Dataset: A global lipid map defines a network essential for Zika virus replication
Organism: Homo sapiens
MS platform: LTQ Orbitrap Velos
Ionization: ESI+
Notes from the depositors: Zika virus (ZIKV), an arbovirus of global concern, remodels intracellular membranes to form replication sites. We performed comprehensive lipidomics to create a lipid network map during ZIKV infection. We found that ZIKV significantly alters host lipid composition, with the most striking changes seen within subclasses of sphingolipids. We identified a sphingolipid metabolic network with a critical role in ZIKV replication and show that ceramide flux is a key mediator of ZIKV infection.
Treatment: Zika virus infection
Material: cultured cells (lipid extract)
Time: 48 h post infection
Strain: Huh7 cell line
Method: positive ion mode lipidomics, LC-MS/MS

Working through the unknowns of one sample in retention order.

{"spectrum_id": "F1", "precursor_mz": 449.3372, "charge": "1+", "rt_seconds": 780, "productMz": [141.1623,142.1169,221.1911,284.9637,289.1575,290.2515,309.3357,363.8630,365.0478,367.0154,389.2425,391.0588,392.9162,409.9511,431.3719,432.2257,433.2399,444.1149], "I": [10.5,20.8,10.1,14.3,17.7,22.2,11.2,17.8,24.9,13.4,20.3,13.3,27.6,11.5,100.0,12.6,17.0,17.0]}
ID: Tentative composition C26H45N2O4+. A better scan would help confirm this. Much of the strong signal is not assigned to this ion.

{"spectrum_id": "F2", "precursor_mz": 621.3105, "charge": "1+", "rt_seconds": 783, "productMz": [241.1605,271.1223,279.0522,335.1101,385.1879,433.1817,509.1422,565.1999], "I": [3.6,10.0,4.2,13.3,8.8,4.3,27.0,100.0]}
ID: Ion formula C33H51O7P2+; adduct and structure open. A better scan would help confirm this. Much of the strong signal is not assigned to this ion.

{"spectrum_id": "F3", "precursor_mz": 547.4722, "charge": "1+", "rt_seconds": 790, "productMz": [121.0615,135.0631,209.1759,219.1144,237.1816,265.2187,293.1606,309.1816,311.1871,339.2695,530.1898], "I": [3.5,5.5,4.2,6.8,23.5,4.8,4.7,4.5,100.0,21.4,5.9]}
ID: Ion formula C35H63O4+; adduct and structure open. A better scan would help confirm this. Much of the strong signal is not assigned to this ion.

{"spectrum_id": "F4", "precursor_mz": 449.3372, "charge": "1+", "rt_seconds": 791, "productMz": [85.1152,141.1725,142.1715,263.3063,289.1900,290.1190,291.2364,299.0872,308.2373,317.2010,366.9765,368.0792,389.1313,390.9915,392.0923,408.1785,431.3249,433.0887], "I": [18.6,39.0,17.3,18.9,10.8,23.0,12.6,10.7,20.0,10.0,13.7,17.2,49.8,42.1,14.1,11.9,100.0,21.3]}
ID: Tentative composition C26H45N2O4+. Much of the strong signal is not assigned to this ion.

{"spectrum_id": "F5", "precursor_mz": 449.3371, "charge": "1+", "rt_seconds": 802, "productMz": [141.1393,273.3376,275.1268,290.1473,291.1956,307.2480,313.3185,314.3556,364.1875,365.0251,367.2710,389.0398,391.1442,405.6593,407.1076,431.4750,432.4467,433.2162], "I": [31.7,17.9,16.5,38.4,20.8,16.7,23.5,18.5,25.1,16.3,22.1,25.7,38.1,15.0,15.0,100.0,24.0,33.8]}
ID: Tentative composition C26H45N2O4+. A better scan would help confirm this. Much of the strong signal is not assigned to this ion.

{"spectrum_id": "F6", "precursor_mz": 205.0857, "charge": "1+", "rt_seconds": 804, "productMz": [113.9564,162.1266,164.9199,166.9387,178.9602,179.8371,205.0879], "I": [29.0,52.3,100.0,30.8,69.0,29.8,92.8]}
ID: Likely inorganic or metal-containing ion. A better scan would help confirm this.

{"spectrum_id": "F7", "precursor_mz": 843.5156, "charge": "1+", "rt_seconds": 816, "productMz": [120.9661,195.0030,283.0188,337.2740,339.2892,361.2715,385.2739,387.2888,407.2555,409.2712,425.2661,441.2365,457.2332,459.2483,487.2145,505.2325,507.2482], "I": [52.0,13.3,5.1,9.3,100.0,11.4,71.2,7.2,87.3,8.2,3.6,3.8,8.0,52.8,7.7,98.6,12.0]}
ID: Peaks explained: 505.2325 C25H39NaO7P+, 339.2892 C21H39O3+. Tentative composition C46H77NaO10P+.

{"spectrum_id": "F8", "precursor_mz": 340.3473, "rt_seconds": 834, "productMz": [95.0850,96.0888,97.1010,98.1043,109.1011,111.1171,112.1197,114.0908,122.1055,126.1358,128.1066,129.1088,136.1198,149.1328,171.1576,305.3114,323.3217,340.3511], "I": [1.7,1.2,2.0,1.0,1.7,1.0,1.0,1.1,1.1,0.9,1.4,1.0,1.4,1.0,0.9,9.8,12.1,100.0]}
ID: Precursor loses NH3 to 323.3217, H2O + NH3 to 305.3114. Tentative composition C22H44NO+. What was isolated is the M+2 isotope of that ion.

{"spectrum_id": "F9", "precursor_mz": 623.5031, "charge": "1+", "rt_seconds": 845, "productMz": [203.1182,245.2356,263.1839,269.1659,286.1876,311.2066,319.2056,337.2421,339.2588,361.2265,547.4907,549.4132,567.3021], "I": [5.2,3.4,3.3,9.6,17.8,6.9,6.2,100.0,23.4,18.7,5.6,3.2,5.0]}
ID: Ion formula C41H67O4+; adduct and structure open. A better scan would help confirm this. Much of the strong signal is not assigned to this ion.

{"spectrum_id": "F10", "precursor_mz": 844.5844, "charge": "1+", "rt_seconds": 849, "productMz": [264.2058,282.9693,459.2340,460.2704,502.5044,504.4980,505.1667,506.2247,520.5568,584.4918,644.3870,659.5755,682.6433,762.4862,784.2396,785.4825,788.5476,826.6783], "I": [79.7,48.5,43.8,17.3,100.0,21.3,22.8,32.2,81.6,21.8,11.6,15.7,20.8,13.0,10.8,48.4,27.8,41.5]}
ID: Tentative composition C49H83NO8P+. A better scan would help confirm this.

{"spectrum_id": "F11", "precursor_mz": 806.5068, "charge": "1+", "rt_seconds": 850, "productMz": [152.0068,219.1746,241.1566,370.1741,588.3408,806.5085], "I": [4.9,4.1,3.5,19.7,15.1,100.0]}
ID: Fragments: 588.3408 C33H47N3NaO5+, 370.1741 C18H25N3NaO4+, 152.0068 C3H3N3NaO3+. [M+Na]+ of C48H69N3O6; a weak lead is CC(C)Cc1cc(Cn2c(=O)n(Cc3cc(CC(C)C)c(O)c(C(C)(C)C)c3)c(=O)n(Cc3cc(CC(C)C)c(O)c(C(C)(C)C)c3)c2=O)cc(C(C)(C)C)c1O or something close to it. Likely class: Benzene and substituted derivatives.
Candidates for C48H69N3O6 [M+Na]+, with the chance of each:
Irganox 3114, CC(C)(C)c1cc(Cn2c(=O)n(Cc3cc(C(C)(C)C)c(O)c(C(C)(C)C)c3)c(=O)n(Cc3cc(C(C)(C)C)c(O)c(C(C)(C)C)c3)c2=O)cc(C(C)(C)C)c1O: 30%
CC(C)Cc1cc(Cn2c(=O)n(Cc3cc(CC(C)C)c(O)c(C(C)(C)C)c3)c(=O)n(Cc3cc(CC(C)C)c(O)c(C(C)(C)C)c3)c2=O)cc(C(C)(C)C)c1O: 3%
not listed: 67%

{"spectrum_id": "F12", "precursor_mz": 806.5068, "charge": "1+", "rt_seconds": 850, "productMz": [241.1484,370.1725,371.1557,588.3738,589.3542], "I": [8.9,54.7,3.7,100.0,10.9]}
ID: Tentative composition C48H69N3NaO6+. A better scan would help confirm this.

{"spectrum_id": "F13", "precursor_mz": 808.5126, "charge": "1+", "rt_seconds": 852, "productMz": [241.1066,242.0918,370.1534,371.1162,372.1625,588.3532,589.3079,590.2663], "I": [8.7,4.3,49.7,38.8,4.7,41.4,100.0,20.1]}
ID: Tentative composition C48H69N3NaO6+. What was isolated is the M+2 isotope of that ion.

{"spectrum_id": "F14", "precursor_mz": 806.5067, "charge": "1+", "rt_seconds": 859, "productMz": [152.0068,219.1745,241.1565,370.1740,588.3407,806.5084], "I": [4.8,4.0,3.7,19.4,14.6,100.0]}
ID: Fragment formulas: 588.3407 C33H47N3NaO5+, 370.1740 C18H25N3NaO4+. [M+Na]+ of C48H69N3O6; a weak lead is CC(C)Cc1cc(Cn2c(=O)n(Cc3cc(CC(C)C)c(O)c(C(C)(C)C)c3)c(=O)n(Cc3cc(CC(C)C)c(O)c(C(C)(C)C)c3)c2=O)cc(C(C)(C)C)c1O or something close to it. Likely class: Benzene and substituted derivatives.
Candidates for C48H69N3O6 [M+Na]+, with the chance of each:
Irganox 3114, CC(C)(C)c1cc(Cn2c(=O)n(Cc3cc(C(C)(C)C)c(O)c(C(C)(C)C)c3)c(=O)n(Cc3cc(C(C)(C)C)c(O)c(C(C)(C)C)c3)c2=O)cc(C(C)(C)C)c1O: 30%
CC(C)Cc1cc(Cn2c(=O)n(Cc3cc(CC(C)C)c(O)c(C(C)(C)C)c3)c(=O)n(Cc3cc(CC(C)C)c(O)c(C(C)(C)C)c3)c2=O)cc(C(C)(C)C)c1O: 3%
not listed: 67%

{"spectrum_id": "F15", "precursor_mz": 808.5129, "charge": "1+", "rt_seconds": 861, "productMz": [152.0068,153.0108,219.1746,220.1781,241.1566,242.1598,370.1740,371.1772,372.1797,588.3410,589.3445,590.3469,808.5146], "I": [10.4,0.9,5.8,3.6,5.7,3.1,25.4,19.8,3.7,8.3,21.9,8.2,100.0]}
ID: Tentative composition C48H69N3NaO6+. What was isolated is the M+2 isotope of that ion.

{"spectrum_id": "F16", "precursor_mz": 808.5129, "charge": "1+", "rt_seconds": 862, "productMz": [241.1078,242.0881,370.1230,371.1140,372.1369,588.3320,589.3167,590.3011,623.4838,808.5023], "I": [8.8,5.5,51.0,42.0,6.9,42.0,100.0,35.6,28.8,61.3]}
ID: Tentative composition C48H69N3NaO6+. What was isolated is the M+2 isotope of that ion.

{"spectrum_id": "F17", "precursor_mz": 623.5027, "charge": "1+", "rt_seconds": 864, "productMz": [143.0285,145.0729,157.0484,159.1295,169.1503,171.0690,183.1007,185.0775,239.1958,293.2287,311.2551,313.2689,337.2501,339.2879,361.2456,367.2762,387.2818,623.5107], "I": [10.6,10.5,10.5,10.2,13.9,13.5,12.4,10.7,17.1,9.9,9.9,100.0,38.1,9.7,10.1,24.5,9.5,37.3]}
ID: Ion formula C41H67O4+; adduct and structure open. A better scan would help confirm this. Much of the strong signal is not assigned to this ion.

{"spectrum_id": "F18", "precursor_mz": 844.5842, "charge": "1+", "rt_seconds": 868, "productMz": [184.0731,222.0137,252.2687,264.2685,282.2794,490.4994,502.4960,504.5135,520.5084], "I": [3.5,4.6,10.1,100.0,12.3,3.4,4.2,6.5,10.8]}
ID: Tentatively the lipid PE 44:8 (C49H82NO8P, [M+H]+). A better scan would help confirm this.

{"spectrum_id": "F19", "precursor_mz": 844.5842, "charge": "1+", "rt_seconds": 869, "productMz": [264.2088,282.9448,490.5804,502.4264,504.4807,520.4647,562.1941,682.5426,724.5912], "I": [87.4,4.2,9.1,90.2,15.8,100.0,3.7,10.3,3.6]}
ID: Tentatively the lipid PE 44:8 (C49H82NO8P, [M+H]+). A better scan would help confirm this.

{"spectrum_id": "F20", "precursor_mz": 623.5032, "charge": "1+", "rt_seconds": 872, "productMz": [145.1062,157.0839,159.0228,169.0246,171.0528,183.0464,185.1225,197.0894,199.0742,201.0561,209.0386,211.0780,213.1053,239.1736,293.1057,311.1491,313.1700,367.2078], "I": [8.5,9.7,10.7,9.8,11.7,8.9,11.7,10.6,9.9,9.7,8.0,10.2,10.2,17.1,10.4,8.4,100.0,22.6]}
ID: Ion formula C41H67O4+; adduct and structure open. A better scan would help confirm this. Much of the strong signal is not assigned to this ion.

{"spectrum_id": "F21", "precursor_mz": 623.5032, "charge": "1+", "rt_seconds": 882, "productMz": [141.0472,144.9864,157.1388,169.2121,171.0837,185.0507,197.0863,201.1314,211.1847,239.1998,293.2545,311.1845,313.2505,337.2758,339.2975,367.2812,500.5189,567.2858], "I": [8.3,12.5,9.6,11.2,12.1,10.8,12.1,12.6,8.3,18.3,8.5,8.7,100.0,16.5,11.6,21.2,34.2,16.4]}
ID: Ion formula C41H67O4+; adduct and structure open. A better scan would help confirm this.

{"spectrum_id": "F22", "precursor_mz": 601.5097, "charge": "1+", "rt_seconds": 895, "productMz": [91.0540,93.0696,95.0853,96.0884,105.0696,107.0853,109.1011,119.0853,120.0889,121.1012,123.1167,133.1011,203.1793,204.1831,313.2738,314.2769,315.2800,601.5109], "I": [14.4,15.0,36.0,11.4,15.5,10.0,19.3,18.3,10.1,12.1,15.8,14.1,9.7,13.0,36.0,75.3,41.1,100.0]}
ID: Small ions: 133.1011 C10H13+, 123.1167 C9H15+, 119.0853 C9H11+, 109.1011 C8H13+, 105.0696 C8H9+, 95.0853 C7H11+, 93.0696 C7H9+, 91.0540 C7H7+. Commonly read as 91.0540 (benzyl or tropylium), though other structures fit. No formula scored well. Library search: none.

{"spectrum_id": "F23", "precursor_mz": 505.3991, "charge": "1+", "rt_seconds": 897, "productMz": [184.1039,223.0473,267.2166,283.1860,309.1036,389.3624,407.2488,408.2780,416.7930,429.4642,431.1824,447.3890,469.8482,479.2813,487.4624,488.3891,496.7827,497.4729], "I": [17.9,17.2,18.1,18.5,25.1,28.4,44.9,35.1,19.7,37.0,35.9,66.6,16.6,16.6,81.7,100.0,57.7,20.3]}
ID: Tentative composition C30H53N2O4+. A better scan would help confirm this. Much of the strong signal is not assigned to this ion.

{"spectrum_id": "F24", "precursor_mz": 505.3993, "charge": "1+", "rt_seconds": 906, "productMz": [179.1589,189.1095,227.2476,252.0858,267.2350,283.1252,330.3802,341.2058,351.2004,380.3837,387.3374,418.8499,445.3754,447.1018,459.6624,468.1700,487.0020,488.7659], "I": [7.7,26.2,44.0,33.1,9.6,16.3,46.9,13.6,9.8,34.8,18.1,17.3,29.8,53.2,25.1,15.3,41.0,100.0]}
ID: Tentative composition C30H53N2O4+. A better scan would help confirm this.

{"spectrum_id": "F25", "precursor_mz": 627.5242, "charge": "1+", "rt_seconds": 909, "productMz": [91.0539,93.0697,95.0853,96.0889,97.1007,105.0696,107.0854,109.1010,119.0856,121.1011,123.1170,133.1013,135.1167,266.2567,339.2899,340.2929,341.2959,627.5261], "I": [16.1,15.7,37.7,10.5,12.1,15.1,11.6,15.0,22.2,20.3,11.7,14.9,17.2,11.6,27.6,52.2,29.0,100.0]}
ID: Tentative composition C41H69O4+. What was isolated is the M+2 isotope of that ion.
